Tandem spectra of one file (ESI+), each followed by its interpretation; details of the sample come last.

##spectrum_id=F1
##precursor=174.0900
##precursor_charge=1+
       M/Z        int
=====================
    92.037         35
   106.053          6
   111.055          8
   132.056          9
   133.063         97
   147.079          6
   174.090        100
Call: By mass alone: 132.056 C7H6N3+. No confident formula. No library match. RT 735 s.

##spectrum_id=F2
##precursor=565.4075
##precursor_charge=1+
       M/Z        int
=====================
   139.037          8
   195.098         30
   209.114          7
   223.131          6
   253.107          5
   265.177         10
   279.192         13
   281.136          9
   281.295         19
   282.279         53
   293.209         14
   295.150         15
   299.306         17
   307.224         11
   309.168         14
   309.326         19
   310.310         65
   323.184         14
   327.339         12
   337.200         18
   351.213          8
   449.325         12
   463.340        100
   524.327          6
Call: No confident formula. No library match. RT 738 s.

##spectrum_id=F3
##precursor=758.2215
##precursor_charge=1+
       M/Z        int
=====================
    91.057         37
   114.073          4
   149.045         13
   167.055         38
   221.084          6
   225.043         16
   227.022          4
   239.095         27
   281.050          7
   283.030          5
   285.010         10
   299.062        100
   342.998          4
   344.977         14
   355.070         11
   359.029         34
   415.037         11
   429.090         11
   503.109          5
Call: Likely siloxane background ion. RT 739 s.

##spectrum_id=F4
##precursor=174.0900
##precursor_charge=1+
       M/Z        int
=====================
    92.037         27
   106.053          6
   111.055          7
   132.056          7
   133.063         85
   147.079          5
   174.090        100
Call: By mass alone: 132.056 C7H6N3+. No confident formula. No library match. RT 741 s.

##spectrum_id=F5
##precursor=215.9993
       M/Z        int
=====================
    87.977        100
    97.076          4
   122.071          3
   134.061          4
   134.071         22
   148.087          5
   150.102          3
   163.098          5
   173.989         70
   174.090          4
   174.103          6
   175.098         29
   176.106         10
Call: Neutral losses: C2H2O to 173.989. No confident formula. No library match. RT 742 s.

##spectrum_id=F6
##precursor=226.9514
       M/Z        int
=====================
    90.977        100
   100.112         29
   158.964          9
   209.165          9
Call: Likely inorganic or metal-containing ion. RT 744 s.

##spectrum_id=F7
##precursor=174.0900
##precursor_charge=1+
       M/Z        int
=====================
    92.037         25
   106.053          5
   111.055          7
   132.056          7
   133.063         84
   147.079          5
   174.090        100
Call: By mass alone: 132.056 C7H6N3+. No confident formula. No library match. RT 747 s.

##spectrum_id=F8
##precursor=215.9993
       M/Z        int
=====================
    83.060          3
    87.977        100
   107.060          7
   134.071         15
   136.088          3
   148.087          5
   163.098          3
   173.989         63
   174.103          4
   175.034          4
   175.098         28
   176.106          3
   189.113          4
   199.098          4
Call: Neutral losses: C2H2O to 173.989. No confident formula. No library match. RT 748 s.

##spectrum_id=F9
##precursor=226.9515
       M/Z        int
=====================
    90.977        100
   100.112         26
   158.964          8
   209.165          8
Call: Likely inorganic or metal-containing ion. RT 750 s.

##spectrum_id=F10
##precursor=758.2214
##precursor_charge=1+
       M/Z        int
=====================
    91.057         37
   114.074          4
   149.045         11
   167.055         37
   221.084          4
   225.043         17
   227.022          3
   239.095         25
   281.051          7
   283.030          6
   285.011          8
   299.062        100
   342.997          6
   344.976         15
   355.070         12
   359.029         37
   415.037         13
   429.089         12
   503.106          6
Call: Likely siloxane background ion. RT 750 s.

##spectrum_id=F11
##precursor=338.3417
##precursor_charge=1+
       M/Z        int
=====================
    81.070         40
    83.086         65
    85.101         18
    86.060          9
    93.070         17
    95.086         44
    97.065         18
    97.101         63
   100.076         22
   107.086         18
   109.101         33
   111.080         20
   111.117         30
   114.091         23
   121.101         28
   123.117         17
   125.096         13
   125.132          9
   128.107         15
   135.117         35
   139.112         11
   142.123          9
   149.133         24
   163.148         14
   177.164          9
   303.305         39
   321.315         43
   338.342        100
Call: Ion C22H44NO+, likely [M+H]+ of C22H43NO; structure open. Class: Fatty Acyls. RT 752 s.
Peaks:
81.070 C6H9+
83.086 C6H11+
85.101 C6H13+
86.060 C4H8NO+
93.070 C7H9+
95.086 C7H11+
97.065 C6H9O+
97.101 C7H13+
100.076 C5H10NO+
107.086 C8H11+
109.101 C8H13+
111.080 C7H11O+
111.117 C8H15+
114.091 C6H12NO+
121.101 C9H13+
123.117 C9H15+
125.096 C8H13O+
125.132 C9H17+
128.107 C7H14NO+
135.117 C10H15+
139.112 C9H15O+
142.123 C8H16NO+
149.133 C11H17+
163.148 C12H19+
177.164 C13H21+
303.305 C22H39+ (H2O + NH3 lost)
321.315 C22H41O+ (NH3 lost)
338.342 C22H44NO+ precursor

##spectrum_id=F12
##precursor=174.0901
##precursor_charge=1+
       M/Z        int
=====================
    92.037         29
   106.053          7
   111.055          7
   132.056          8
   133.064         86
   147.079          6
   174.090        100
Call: By mass alone: 132.056 C7H6N3+. No confident formula. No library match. RT 753 s.

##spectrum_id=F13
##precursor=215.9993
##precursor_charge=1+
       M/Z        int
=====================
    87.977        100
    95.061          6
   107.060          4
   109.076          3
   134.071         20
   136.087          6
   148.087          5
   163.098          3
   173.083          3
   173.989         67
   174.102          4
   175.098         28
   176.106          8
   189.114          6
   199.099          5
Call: Neutral losses: C2H2O to 173.989. No confident formula. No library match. RT 755 s.

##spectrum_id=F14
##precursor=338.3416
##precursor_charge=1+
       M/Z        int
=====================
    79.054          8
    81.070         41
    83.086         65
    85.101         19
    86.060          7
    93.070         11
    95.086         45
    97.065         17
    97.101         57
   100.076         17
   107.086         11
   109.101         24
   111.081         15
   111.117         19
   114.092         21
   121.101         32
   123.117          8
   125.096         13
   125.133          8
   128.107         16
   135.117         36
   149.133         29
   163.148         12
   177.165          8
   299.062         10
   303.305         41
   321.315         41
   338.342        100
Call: Ion C22H44NO+, likely [M+H]+ of C22H43NO; structure open. Class: Fatty Acyls. RT 758 s.
Peaks:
79.054 C6H7+
81.070 C6H9+
83.086 C6H11+
85.101 C6H13+
86.060 C4H8NO+
93.070 C7H9+
95.086 C7H11+
97.065 C6H9O+
97.101 C7H13+
100.076 C5H10NO+
107.086 C8H11+
109.101 C8H13+
111.081 C7H11O+
111.117 C8H15+
114.092 C6H12NO+
121.101 C9H13+
123.117 C9H15+
125.096 C8H13O+
125.133 C9H17+
128.107 C7H14NO+
135.117 C10H15+
149.133 C11H17+
163.148 C12H19+
177.165 C13H21+
303.305 C22H39+ (H2O + NH3 lost)
321.315 C22H41O+ (NH3 lost)
338.342 C22H44NO+ precursor

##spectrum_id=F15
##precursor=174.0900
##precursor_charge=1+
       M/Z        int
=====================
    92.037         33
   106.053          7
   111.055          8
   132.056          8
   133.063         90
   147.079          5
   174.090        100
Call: By mass alone: 132.056 C7H6N3+. No confident formula. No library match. RT 761 s.

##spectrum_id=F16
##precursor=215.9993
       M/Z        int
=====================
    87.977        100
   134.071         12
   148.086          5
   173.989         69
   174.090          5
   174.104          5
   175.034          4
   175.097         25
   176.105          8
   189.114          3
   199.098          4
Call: Neutral losses: C2H2O to 173.989. No confident formula. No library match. RT 770 s.

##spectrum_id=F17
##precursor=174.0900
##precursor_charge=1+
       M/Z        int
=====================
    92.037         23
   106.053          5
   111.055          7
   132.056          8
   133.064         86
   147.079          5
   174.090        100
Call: By mass alone: 132.056 C7H6N3+. No confident formula. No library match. RT 773 s.

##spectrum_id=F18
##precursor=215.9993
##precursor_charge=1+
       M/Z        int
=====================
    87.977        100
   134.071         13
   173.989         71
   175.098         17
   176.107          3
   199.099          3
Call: Likely inorganic or metal-containing ion. A better scan would help confirm this. RT 777 s.

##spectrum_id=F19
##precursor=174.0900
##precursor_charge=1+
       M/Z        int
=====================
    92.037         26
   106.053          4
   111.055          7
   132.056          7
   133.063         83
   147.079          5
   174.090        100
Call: By mass alone: 132.056 C7H6N3+. No confident formula. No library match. RT 779 s.

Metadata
Source given for the study: environmental samples
Instrument: Q Exactive
Method: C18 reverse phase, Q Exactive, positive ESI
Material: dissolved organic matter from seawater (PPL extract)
Extract: solid phase extraction (PPL), methanol
Title: Lab ETNP 2017 and 2018
Keywords: DOM, marine metabolomes
